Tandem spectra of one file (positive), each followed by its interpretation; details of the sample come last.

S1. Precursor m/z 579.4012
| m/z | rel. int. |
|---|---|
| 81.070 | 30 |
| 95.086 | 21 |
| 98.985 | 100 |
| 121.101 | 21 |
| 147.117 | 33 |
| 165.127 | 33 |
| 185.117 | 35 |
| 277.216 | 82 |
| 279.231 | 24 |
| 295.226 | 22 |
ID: Small ions: 147.117 C11H15+, 95.086 C7H11+, 81.070 C6H9+. Tentative formulas, best first: C30H60O8P+, score 0.48. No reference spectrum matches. Observed at 4.8 min.

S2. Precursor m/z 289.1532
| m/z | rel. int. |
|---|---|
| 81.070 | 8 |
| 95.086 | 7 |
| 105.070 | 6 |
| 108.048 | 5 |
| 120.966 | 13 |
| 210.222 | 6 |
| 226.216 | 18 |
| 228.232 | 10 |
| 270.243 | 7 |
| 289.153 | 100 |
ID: Tentative composition C12H27NaO4P+. The call may need more than this one scan. Observed at 4.8 min.

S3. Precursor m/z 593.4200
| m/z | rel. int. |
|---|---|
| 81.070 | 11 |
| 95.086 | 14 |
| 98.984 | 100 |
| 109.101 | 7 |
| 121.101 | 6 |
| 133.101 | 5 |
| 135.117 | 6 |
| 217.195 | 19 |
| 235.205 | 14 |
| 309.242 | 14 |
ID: Small ions: 135.117 C10H15+, 109.101 C8H13+, 95.086 C7H11+, 81.070 C6H9+. No confident formula. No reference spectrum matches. Observed at 4.8 min.

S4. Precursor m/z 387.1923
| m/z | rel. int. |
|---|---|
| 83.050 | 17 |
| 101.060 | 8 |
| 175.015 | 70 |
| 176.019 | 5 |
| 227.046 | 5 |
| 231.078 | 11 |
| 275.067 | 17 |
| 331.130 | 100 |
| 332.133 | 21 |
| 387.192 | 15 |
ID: Tentative composition C21H27N2O5+. Observed at 4.7 min.
Fragment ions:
83.050 = C5H7O+
101.060 = C5H9O2+
227.046 = C12H7N2O3+
231.078 = C12H11N2O3+
275.067 = C13H11N2O5+
331.130 = C17H19N2O5+
387.192 = precursor

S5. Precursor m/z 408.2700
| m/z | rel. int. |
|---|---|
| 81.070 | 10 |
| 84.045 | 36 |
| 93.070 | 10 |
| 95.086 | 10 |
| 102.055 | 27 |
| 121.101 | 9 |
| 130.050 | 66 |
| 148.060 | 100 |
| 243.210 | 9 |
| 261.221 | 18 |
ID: Small ions: 130.050 C5H8NO3+, 102.055 C4H8NO2+, 95.086 C7H11+, 93.070 C7H9+, 84.045 C4H6NO+, 81.070 C6H9+. Often a marker: 84.045 (glutamate or glutamine fragment); isomers are possible. No confident formula. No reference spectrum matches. Observed at 4.8 min.

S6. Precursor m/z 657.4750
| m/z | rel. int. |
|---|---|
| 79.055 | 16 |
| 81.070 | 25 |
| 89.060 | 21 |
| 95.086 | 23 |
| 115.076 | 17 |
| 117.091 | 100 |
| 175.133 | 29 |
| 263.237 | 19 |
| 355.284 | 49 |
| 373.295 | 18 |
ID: [M+H]+ of C33H68O12; best candidate, uncertain: PPG (11), CC(O)COC(C)COC(C)COC(C)COC(C)COC(C)COC(C)COC(C)COC(C)COC(C)COC(C)CO. Class: Organooxygen compounds. A better scan would help confirm this. Observed at 4.8 min.
Fragment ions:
79.055 = C6H7+
81.070 = C6H9+
89.060 = C4H9O2+
95.086 = C7H11+
115.076 = C6H11O2+
117.091 = C6H13O2+
175.133 = C9H19O3+
263.237 = C18H31O+
355.284 = C21H39O4+
Candidates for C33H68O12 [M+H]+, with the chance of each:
PPG (11), CC(O)COC(C)COC(C)COC(C)COC(C)COC(C)COC(C)COC(C)COC(C)COC(C)COC(C)CO 0.69
something else 0.31

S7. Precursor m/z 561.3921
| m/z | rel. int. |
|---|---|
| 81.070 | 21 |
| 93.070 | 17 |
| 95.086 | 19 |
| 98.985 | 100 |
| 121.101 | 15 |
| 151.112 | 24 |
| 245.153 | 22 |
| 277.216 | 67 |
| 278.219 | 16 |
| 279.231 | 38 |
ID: Small ions: 95.086 C7H11+, 93.070 C7H9+, 81.070 C6H9+. Tentative formulas, best first: C30H58O7P+, score 0.26. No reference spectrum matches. Observed at 4.8 min.

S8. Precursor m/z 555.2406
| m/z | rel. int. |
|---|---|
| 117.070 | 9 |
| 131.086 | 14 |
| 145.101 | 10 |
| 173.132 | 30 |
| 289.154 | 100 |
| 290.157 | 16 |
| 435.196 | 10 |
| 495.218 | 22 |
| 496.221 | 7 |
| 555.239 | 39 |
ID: Small ions: 173.132 C13H17+, 145.101 C11H13+, 131.086 C10H11+, 117.070 C9H9+. No confident formula. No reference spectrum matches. Observed at 4.8 min.

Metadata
Source: Homo sapiens
MS platform: Q Exactive
Preparation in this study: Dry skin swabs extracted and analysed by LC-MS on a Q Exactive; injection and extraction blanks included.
Time: 14 days since placement
Material: skin swab, left hip (dry swab)
Clinical group: post rupture
Project: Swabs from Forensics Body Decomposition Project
Tags: Corpse, Swab, Decomposition
